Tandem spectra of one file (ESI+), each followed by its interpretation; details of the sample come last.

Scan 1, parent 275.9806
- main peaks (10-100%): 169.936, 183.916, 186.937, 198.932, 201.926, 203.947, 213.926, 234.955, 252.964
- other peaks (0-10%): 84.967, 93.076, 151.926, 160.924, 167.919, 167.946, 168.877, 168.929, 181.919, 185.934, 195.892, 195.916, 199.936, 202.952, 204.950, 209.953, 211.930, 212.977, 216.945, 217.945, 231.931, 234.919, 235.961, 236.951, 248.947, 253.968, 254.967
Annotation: Reads as inorganic or metal-containing ion. (p = 0.80). RT = 588 s

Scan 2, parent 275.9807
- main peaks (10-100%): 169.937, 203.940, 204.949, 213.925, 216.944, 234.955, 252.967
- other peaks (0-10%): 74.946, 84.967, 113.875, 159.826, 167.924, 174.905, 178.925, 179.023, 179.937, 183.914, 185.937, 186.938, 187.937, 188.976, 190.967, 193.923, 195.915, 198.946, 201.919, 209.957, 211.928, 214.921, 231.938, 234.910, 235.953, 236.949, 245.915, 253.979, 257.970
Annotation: Reads as inorganic or metal-containing ion. (p = 0.80). RT = 553 s

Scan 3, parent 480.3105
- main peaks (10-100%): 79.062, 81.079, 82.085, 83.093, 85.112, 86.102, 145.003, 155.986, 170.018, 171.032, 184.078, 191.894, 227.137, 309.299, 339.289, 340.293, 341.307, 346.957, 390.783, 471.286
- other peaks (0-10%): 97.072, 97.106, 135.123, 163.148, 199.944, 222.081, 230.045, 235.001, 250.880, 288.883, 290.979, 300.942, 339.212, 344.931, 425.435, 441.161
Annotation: The ion is C23H47NO7P+. This scan alone may not settle the call. RT = 528 s

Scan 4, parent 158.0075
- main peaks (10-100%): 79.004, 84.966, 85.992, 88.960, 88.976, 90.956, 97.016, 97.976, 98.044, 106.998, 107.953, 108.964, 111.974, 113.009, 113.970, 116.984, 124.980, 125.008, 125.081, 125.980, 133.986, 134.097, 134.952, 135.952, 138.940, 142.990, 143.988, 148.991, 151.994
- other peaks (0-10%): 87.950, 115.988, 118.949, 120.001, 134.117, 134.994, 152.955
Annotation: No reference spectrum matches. No formula scored well. RT = 624 s

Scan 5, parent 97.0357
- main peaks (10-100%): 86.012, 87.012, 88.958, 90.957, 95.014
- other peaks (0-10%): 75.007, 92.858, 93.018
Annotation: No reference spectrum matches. No formula scored well. RT = 567 s

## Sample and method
Source: Mus musculus
Mass spectrometer: impact
Preparation in this study: Tissue homogenized in 50% methanol (aqueous) then 3:1 dichloromethane:methanol (organic); UHPLC C8 column, water/acetonitrile with 0.1% formic acid; Bruker Maxis Impact HD QTOF, positive mode, data-dependent MS/MS.
Sample metadata: time: 8 weeks post-infection; treatment: uninfected control; material: ear tissue, lesion site or matched center; extract: organic (dichloromethane:methanol 3:1)
Study: Leishmania major ear infection Apr 2017
Repository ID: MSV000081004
